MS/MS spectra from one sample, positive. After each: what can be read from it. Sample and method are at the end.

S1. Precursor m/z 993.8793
603.6071|4
625.5800|61
689.7131|10 (C47H93O2+)
709.7524|3
711.6956|100 (C47H92NaO2+)
712.6666|3
What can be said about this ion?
Best ion formula, uncertain: C63H118NaO6+. It comes off at 1846 s.

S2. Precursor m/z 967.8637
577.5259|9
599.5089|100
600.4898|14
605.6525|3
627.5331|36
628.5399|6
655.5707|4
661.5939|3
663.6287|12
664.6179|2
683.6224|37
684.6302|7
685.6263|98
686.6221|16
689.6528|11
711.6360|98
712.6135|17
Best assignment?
Best ion formula, uncertain: C63H115O6+. A better scan would help confirm this. It comes off at 1848 s.

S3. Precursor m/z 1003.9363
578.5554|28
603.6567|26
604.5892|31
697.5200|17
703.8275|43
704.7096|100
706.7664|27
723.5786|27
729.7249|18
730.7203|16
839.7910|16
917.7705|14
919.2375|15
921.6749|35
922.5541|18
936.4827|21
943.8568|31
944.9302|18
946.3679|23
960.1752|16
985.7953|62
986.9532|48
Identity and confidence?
Best ion formula, uncertain: C63H123N2O6+. This ion alone may not settle the call. It comes off at 1850 s.

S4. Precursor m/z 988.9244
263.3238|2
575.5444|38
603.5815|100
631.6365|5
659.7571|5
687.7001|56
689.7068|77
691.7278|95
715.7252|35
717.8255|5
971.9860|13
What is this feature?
Best ion formula, uncertain: C63H122NO6+. It comes off at 1855 s.

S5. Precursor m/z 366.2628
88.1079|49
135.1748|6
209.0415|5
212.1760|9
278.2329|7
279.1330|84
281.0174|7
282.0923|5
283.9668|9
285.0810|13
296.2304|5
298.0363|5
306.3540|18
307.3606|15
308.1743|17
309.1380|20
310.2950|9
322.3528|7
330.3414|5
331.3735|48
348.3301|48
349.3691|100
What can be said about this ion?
Best ion formula, uncertain: C21H36NO4+. Much of the strong signal is not assigned to this ion. It comes off at 1864 s.

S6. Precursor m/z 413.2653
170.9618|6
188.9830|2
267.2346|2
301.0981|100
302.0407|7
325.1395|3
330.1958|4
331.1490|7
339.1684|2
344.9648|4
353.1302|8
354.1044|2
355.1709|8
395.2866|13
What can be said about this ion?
Best ion formula, uncertain: C24H38NaO4+. A better scan would help confirm this. Much of the strong signal is not assigned to this ion. It comes off at 1880 s.

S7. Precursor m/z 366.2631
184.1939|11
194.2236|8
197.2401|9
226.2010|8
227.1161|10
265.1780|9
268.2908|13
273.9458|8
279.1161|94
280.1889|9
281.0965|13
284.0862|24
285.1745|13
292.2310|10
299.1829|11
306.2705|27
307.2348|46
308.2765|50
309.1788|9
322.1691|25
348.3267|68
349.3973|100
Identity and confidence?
Best ion formula, uncertain: C21H36NO4+. Much of the strong signal is not assigned to this ion. It comes off at 1885 s.

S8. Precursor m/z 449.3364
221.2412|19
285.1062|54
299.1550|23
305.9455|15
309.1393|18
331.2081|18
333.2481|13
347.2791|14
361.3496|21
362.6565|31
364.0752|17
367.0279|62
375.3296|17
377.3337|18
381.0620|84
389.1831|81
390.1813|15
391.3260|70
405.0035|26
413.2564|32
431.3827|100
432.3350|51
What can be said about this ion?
Best ion formula, uncertain: C26H45N2O4+. A better scan would help confirm this. Much of the strong signal is not assigned to this ion. It comes off at 1893 s.

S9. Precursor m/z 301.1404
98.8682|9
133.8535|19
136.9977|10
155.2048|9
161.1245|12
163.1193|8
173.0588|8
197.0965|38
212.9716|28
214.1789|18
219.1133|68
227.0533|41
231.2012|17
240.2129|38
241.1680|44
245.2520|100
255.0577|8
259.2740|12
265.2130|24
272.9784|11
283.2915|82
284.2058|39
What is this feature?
Best ion formula, uncertain: C16H22NaO4+. A better scan would help confirm this. Much of the strong signal is not assigned to this ion. It comes off at 1897 s.

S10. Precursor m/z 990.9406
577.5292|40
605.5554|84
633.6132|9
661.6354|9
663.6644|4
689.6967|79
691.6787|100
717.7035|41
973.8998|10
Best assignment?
Best ion formula, uncertain: C63H124NO6+. It comes off at 1901 s.

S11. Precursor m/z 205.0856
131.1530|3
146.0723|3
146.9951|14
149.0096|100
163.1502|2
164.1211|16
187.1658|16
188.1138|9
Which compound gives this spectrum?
Best ion formula, uncertain: C12H13O3+. A better scan would help confirm this. Much of the strong signal is not assigned to this ion. It comes off at 1907 s.

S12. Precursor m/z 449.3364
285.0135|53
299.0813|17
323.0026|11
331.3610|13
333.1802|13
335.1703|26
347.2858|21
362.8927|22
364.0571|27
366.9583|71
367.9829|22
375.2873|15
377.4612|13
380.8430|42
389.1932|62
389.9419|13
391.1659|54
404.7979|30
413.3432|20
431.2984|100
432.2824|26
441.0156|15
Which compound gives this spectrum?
Best ion formula, uncertain: C26H45N2O4+. A better scan would help confirm this. Much of the strong signal is not assigned to this ion. It comes off at 1920 s.

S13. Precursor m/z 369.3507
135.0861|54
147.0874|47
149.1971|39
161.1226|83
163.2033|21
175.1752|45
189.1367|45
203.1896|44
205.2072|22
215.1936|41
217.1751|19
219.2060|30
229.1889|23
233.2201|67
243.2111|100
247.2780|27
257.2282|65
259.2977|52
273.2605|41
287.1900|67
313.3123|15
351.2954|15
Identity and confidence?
Best ion formula, uncertain: C27H45+. Much of the strong signal is not assigned to this ion. It comes off at 1921 s.

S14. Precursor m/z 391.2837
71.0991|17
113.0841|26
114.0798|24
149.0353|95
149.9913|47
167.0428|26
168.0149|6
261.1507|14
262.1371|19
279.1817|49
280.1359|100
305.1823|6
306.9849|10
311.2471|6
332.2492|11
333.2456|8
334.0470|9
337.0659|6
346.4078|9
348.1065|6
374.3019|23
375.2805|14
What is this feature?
The ion is C24H39O4+. A better scan would help confirm this. Much of the strong signal is not assigned to this ion. It comes off at 1924 s.

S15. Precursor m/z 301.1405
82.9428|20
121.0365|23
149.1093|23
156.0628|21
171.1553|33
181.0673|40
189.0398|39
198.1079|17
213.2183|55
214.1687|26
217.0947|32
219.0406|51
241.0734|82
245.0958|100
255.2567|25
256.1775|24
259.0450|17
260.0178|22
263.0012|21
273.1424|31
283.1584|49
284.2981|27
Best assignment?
Best ion formula, uncertain: C16H22NaO4+. A better scan would help confirm this. Much of the strong signal is not assigned to this ion. It comes off at 1935 s.

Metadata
Sample origin: Homo sapiens
Instrument: LTQ Velos ETD
Study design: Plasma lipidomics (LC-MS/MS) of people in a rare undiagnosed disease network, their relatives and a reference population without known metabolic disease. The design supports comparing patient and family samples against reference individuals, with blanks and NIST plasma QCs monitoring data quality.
Method: LC-MS/MS lipidomics positive mode
Clinical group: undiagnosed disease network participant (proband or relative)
Material: blood plasma
Data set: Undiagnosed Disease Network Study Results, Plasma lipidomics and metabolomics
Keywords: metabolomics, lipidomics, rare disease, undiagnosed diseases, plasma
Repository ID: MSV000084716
